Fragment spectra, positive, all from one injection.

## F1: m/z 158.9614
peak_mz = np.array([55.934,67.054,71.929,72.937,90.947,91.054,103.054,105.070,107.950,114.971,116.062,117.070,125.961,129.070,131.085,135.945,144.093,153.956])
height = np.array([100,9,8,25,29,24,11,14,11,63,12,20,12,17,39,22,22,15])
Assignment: Reads as inorganic or metal-containing ion. Retention time: 428 s.

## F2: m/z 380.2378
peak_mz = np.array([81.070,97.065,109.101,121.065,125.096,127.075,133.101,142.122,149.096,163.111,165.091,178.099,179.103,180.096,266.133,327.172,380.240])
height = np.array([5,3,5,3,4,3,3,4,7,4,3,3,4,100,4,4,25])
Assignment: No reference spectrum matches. No confident formula. Small ions: 149.096 C10H13O+, 109.101 C8H13+, 81.070 C6H9+. Retention time: 428 s.

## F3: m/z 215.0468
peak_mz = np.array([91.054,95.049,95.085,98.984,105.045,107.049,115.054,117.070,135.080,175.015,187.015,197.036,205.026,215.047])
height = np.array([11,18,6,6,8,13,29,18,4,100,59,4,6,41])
annotation = ["C7H7+ (loss of C2H5O4P)","C6H7O+ (loss of C3H5O3P)","C7H11+ (loss of C2HO4P)","H4O4P+ (loss of C9H8)","","C7H7O+ (loss of C2H5O3P)","C9H7+ (loss of H5O4P)","C9H9+ (loss of H3PO4)","","C6H8O4P+ (loss of C3H4)","C7H8O4P+ (loss of C2H4)","C9H10O3P+ (loss of H2O)","","C9H12O4P+ (precursor)"]
Assignment: Likely formula C9H11O4P ([M+H]+, ion C9H12O4P+). Retention time: 429 s.

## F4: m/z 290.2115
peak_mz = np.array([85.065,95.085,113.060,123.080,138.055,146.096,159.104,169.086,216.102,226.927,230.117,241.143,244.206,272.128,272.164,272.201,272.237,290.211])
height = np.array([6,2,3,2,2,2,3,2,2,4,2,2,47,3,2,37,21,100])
annotation = ["C5H9O+","C7H11+ (loss of C11H17NO2)","C6H9O2+ (loss of C12H19N)","","C7H8NO2+ (loss of C11H20)","","","","","","","","C17H26N+ (loss of CH2O2)","","","C18H26NO+ (loss of H2O)","","C18H28NO2+ (precursor)"]
Assignment: Likely formula C18H27NO2 ([M+H]+, ion C18H28NO2+). Retention time: 429 s.

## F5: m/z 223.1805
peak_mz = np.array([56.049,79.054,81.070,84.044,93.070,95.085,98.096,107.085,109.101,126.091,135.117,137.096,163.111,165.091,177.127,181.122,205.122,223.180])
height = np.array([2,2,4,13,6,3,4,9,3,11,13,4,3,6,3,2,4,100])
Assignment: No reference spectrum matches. Candidate ion formulas, none certain: C13H23N2O+, score 0.75. Top candidate: [M+H]+ of C13H22N2O. Under C13H23N2O+: fragment formulas: 177.127 C12H17O+, 163.111 C11H15O+, 137.096 C9H13O+, 135.117 C10H15+, 126.091 C7H12NO+, 109.101 C8H13+, 107.085 C8H11+, 98.096 C6H12N+, 95.085 C7H11+, 93.070 C7H9+, 84.044 C4H6NO+, 81.070 C6H9+, 79.054 C6H7+, 56.049 C3H6N+. Retention time: 431 s.

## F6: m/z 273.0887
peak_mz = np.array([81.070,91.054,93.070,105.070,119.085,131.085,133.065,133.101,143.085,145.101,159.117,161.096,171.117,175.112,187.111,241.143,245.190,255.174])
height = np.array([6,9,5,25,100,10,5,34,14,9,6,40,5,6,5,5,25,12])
annotation = ["C6H9+ (loss of C6H9O5P)","C7H7+ (loss of C5H11O5P)","C7H9+ (loss of C5H9O5P)","C8H9+ (loss of C4H9O5P)","C9H11+ (loss of C3H7O5P)","C10H11+ (loss of C2H7O5P)","C9H9O+ (loss of C3H9O4P)","C10H13+ (loss of C2H5O5P)","C11H11+ (loss of CH7O5P)","C11H13+ (loss of CH5O5P)","","C11H13O+ (loss of CH5O4P)","","C12H15O+ (loss of H3PO4)","","","",""]
Assignment: Best ion formula, uncertain: C12H18O5P+. This scan alone may not settle the call. Retention time: 432 s.

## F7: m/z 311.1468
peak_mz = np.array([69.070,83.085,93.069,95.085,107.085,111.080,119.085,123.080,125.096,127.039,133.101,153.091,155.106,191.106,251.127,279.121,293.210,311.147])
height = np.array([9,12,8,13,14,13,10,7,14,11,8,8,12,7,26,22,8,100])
annotation = ["C5H9+","C6H11+","C7H9+","C7H11+","C8H11+","C7H11O+","C9H11+ (loss of C5H13NaO6)","C8H11O+ (loss of C6H13NaO5)","C8H13O+ (loss of C6H11NaO5)","C6H7O3+ (loss of C8H17NaO3)","C10H13+ (loss of C4H11NaO6)","C9H13O2+ (loss of C5H11NaO4)","C9H15O2+ (loss of C5H9NaO4)","C12H15O2+ (loss of C2H9NaO4)","C14H19O4+ (loss of H5NaO2)","","","C14H24NaO6+ (precursor)"]
Assignment: Best ion formula, uncertain: C14H24NaO6+. Another ion of the same compound would help confirm this. Retention time: 433 s.

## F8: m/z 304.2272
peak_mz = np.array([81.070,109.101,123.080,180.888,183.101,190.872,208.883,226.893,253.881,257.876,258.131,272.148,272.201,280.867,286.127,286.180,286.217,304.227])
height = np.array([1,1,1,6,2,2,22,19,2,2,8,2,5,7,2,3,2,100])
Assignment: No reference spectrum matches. No confident formula. Neutral losses: CH4O to 272.201. Small ions: 123.080 C8H11O+, 109.101 C8H13+, 81.070 C6H9+. Retention time: 433 s.

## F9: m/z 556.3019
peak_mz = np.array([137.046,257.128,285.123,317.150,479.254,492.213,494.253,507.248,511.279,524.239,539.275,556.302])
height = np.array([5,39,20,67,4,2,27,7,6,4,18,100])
annotation = ["","C15H17N2O2+","C16H17N2O3+","C17H21N2O4+","C28H35N2O5+ (loss of C2H7NO2)","","C29H36NO6+ (loss of CH6N2O)","C29H35N2O6+ (loss of CH7NO)","C29H39N2O6+ (loss of CH3NO)","","C30H39N2O7+ (loss of NH3)","C30H42N3O7+ (precursor)"]
Assignment: Best ion formula, uncertain: C30H42N3O7+. Retention time: 434 s.

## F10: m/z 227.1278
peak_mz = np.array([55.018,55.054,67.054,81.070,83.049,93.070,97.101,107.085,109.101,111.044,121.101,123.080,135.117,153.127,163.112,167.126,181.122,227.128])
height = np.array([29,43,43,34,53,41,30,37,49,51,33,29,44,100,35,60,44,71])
annotation = ["C3H3O+ (loss of C9H16O3)","C4H7+ (loss of C8H12O4)","C5H7+ (loss of C7H12O4)","C6H9+ (loss of C6H10O4)","C5H7O+ (loss of C7H12O3)","C7H9+ (loss of C5H10O4)","C7H13+ (loss of C5H6O4)","C8H11+ (loss of C4H8O4)","C8H13+ (loss of C4H6O4)","C6H7O2+ (loss of C6H12O2)","C9H13+ (loss of C3H6O4)","C8H11O+ (loss of C4H8O3)","C10H15+ (loss of C2H4O4)","C10H17O+ (loss of C2H2O3)","C11H15O+ (loss of CH2O2 + H2O)","","C11H17O2+ (loss of CH2O2)","C12H19O4+ (precursor)"]
Assignment: Likely formula C12H18O4 ([M+H]+, ion C12H19O4+). Retention time: 435 s.

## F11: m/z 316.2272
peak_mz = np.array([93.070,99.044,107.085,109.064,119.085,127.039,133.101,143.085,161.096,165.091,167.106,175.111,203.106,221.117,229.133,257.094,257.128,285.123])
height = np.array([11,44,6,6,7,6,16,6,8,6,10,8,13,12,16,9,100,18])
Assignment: Best ion formula, uncertain: C20H30NO2+. Much of the strong signal is not assigned to this ion. Retention time: 435 s.

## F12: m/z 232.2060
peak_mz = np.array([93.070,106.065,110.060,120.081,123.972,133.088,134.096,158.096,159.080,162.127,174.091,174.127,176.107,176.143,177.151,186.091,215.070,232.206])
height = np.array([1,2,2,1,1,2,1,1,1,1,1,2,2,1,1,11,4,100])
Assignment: Best ion formula, uncertain: C16H26N+. This spectrum alone may not be enough to confirm it. Retention time: 438 s.

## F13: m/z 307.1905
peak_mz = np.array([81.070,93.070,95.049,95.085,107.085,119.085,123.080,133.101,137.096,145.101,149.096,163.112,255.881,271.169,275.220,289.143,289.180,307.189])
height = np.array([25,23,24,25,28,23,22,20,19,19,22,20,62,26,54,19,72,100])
annotation = ["C6H9+","C7H9+","C6H7O+","C7H11+","C8H11+","C9H11+ (loss of C9H16O4)","C8H11O+ (loss of C10H16O3)","C10H13+ (loss of C8H14O4)","C9H13O+ (loss of C9H14O3)","C11H13+ (loss of C7H14O4)","C10H13O+ (loss of C8H14O3)","C11H15O+ (loss of C7H12O3)","","C18H23O2+ (loss of 2 H2O)","","","C18H25O3+ (loss of H2O)","C18H27O4+ (precursor)"]
Assignment: Tentatively the lipid FA 18:5;O2 (C18H26O4, [M+H]+). Retention time: 439 s.

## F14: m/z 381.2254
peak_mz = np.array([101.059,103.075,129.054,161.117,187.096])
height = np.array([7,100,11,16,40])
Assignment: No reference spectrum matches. No confident formula. Small ions: 161.117 C8H17O3+, 129.054 C6H9O3+, 103.075 C5H11O2+, 101.059 C5H9O2+. Retention time: 441 s.

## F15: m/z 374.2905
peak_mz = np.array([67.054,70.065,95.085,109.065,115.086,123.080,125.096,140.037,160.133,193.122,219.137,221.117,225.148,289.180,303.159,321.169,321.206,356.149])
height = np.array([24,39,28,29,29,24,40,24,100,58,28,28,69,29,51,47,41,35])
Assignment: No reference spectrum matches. Candidate ion formulas, none certain: C20H40NO5+, score 0.11. Small ions: 160.133 C8H18NO2+, 125.096 C8H13O+, 123.080 C8H11O+, 115.086 C5H11N2O+, 109.065 C7H9O+, 95.085 C7H11+, 70.065 C4H8N+, 67.054 C5H7+. Retention time: 441 s.

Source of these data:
MS platform: Orbitrap Fusion Lumos
Preparation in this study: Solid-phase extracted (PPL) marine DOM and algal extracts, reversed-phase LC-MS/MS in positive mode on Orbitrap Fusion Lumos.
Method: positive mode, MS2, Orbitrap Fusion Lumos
Material: algal extract
Project: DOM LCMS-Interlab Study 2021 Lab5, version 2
